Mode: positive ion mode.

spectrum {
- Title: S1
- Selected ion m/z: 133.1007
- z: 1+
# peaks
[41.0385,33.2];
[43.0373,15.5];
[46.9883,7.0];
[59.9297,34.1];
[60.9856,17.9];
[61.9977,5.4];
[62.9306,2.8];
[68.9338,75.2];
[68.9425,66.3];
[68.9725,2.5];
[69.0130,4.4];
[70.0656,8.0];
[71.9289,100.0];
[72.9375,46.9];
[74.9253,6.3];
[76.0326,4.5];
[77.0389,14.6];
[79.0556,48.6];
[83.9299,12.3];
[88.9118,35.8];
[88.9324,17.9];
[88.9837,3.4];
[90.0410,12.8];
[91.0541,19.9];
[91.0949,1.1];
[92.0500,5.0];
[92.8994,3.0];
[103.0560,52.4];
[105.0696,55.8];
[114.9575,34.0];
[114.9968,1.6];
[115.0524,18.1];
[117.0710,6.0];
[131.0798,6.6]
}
Ion formula probably C10H13+. Some main peaks are unassigned, so the spectrum may be mixed.

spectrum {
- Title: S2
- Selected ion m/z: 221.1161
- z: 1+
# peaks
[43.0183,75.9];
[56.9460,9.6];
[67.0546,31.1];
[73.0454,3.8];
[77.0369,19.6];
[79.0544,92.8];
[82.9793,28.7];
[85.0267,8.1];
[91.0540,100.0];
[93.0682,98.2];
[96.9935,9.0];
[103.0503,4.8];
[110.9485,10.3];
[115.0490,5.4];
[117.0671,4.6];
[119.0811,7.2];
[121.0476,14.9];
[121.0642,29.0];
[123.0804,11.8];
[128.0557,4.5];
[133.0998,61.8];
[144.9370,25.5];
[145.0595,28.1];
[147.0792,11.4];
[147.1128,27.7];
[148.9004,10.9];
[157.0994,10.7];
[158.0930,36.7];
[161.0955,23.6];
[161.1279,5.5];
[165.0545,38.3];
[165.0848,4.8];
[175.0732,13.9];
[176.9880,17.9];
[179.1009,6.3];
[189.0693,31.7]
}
Likely formula C13H16O3 ([M+H]+, ion C13H17O3+). Estimated probability 0.76.
Peak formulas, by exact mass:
m/z 165.0545 C9H9O3+ (loss of C4H8)
m/z 161.0955 C11H13O+ (loss of C2H4O2)
m/z 147.0792 C10H11O+ (loss of C3H6O2)
m/z 133.0998 C10H13+ (loss of C3H4O3)
m/z 123.0804 C8H11O+ (loss of C5H6O2)
m/z 121.0642 C8H9O+
m/z 91.0540 C7H7+
m/z 79.0544 C6H7+
m/z 67.0546 C5H7+
m/z 43.0183 C2H3O+

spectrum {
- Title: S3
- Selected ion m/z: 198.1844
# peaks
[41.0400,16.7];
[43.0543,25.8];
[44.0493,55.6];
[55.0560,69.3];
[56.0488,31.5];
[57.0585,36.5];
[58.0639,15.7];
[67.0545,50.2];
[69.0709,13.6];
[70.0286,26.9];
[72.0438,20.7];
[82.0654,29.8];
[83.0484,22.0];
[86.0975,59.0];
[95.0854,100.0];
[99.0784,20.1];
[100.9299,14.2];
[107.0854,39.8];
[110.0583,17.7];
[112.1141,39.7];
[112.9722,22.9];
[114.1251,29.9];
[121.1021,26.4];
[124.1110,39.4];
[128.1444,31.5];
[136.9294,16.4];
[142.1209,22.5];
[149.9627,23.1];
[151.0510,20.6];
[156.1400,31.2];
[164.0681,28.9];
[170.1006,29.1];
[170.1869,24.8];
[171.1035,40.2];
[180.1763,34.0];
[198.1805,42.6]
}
Likely formula C12H23NO ([M+H]+, ion C12H24NO+). Estimated probability 0.78.
Peak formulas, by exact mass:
m/z 128.1444 C8H18N+ (loss of C4H6O)
m/z 124.1110 C8H14N+ (loss of C4H10O)
m/z 121.1021 C9H13+ (loss of C3H11NO)
m/z 107.0854 C8H11+ (loss of C4H13NO)
m/z 95.0854 C7H11+
m/z 86.0975 C5H12N+
m/z 83.0484 C5H7O+
m/z 82.0654 C5H8N+
m/z 72.0438 C3H6NO+
m/z 70.0286 C3H4NO+
m/z 69.0709 C5H9+
m/z 67.0545 C5H7+
m/z 56.0488 C3H6N+
m/z 44.0493 C2H6N+
m/z 43.0543 C3H7+

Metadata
Sample origin: Homo sapiens
Acquired on: 6545 Q-TOF LC/MS
Study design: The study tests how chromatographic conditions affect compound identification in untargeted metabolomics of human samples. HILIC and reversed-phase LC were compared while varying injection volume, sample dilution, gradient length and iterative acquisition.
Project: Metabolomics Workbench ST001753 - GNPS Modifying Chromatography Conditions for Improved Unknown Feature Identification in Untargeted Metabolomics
